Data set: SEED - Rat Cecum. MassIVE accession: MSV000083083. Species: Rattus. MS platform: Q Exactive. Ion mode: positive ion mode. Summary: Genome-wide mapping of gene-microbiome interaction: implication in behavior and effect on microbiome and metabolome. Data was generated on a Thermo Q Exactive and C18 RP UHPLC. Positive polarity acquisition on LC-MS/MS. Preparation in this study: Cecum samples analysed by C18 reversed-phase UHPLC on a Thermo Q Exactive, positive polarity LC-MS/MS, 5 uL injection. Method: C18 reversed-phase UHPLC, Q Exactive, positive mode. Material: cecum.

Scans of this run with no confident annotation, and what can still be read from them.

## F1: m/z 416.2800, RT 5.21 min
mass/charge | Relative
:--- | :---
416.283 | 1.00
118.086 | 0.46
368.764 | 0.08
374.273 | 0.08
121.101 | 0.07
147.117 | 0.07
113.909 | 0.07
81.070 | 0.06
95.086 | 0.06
Tentative formulas, best first: C25H38NO4+ 0.69. The first would be C25H37NO4 as [M+H]+. Assuming C25H38NO4+: fragment formulas: 147.117 C11H15+, 121.101 C9H13+, 118.086 C5H12NO2+, 95.086 C7H11+, 81.070 C6H9+. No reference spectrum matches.

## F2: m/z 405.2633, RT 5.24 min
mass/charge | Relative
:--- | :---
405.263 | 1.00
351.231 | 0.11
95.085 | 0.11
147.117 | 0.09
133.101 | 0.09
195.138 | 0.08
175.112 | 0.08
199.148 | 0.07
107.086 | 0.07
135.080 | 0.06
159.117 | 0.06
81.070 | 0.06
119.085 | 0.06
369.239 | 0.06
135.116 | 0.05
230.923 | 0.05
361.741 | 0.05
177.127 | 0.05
C24H37O5+; most likely C24H36O5 as [M+H]+. No structure assigned. Class: Steroids and steroid derivatives. (p = 0.77).
Structure candidates for C24H36O5 [M+H]+, most likely first: 26% 2beta,3beta-Dihydroxy-6-oxo-5alpha-chol-7-en-24-oic acid, CC(CCC(=O)O)C1CCC2C3=CC(=O)C4CC(O)C(O)CC4(C)C3CCC21C | 7% 3alpha-Hydroxy-1,7-dioxo-5beta-cholan-24-oic Acid, CC(CCC(=O)O)C1CCC2C3C(=O)CC4CC(O)CC(=O)C4(C)C3CCC12C | 7% 6,7-diketolithocholic acid, CC(CCC(=O)O)C1CCC2C3C(=O)C(=O)C4CC(O)CCC4(C)C3CCC12C | 5% CC(CCC(=O)O)C1CCC2C3CCC4CC(O)C(=O)C(=O)C4(C)C3CCC12C | 55% something else
Peak assignments: 405.263: C24H37O5+ precursor | 351.231: C24H31O2+ (3 H2O lost) | 199.148: C15H19+ | 195.138: C12H19O2+ | 177.127: C12H17O+ | 175.112: C12H15O+ | 159.117: C12H15+ | 147.117: C11H15+ | 135.116: C10H15+ | 135.080: C9H11O+ | 133.101: C10H13+ | 119.085: C9H11+ | 107.086: C8H11+ | 95.085: C7H11+ | 81.070: C6H9+

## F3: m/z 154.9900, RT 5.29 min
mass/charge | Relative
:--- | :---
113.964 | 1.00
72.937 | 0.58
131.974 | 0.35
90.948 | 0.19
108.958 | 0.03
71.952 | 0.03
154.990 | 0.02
Likely inorganic or metal-containing ion. (p = 0.80)

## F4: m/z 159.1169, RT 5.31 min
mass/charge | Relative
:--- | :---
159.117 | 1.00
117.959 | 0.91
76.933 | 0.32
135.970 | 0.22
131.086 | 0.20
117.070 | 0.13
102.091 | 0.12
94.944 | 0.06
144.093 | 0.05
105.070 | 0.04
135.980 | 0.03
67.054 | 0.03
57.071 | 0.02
Composition C12H15+; not identified further. A better scan would help confirm this.

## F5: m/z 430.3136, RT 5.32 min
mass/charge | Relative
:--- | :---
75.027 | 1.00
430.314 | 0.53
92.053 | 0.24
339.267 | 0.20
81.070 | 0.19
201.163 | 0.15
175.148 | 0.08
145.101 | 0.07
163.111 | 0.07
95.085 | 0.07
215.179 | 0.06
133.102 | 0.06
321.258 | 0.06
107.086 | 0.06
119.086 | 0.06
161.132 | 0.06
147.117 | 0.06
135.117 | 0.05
C27H44NOS+; most likely C27H47NO3S as [M+H-2H2O]+. No structure assigned. (p = 0.81).
Structure candidates for C27H47NO3S [M+H-2H2O]+, most likely first: 24% CSCCNC(=O)CCC(C)C1CCC2C3C(O)CC4CC(O)CCC4(C)C3CCC12C | 11% CSCCNC(=O)CCC(C)C1CCC2C3CC(O)C4CC(O)CCC4(C)C3CCC12C (in silico) | 4% CSCCNC(=O)CCC(C)C1CCC2C3CCC4CC(O)CCC4(C)C3CC(O)C12C | 61% something else
Peak assignments: 430.314: C27H44NOS+ precursor | 339.267: C24H35O+ (C3H9NS lost) | 321.258: C24H33+ | 215.179: C16H23+ | 201.163: C15H21+ | 175.148: C13H19+ | 163.111: C11H15O+ | 161.132: C12H17+ | 147.117: C11H15+ | 145.101: C11H13+ | 135.117: C10H15+ | 133.102: C10H13+ | 119.086: C9H11+ | 107.086: C8H11+ | 95.085: C7H11+ | 92.053: C3H10NS+ | 81.070: C6H9+ | 75.027: C3H7S+

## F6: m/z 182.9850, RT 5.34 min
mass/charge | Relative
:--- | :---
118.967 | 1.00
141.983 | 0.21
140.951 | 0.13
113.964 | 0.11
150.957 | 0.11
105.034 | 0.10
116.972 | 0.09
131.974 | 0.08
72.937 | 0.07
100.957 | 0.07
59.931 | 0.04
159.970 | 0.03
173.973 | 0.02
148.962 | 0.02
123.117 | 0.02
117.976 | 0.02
Likely inorganic or metal-containing ion. (p = 0.80)

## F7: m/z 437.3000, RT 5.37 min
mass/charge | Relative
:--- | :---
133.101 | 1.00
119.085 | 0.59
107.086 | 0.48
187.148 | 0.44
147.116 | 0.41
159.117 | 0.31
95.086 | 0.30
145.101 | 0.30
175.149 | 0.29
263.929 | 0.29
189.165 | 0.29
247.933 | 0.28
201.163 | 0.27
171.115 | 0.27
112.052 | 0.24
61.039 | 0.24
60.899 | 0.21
Tentative formulas, best first: C24H41N2O5+ 0.65. The first would be C24H40N2O5 as [M+H]+. Assuming C24H41N2O5+: peaks explained: 201.163 C15H21+, 187.148 C14H19+, 175.149 C13H19+, 159.117 C12H15+, 147.116 C11H15+, 145.101 C11H13+, 133.101 C10H13+, 119.085 C9H11+, 107.086 C8H11+, 95.086 C7H11+. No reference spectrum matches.

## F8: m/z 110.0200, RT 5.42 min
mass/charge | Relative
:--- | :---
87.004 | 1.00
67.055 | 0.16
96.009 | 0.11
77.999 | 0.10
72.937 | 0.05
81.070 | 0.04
Likely magnesium adduct ion: MgC2H4N3O+. A better scan would help confirm this. (p = 0.90)
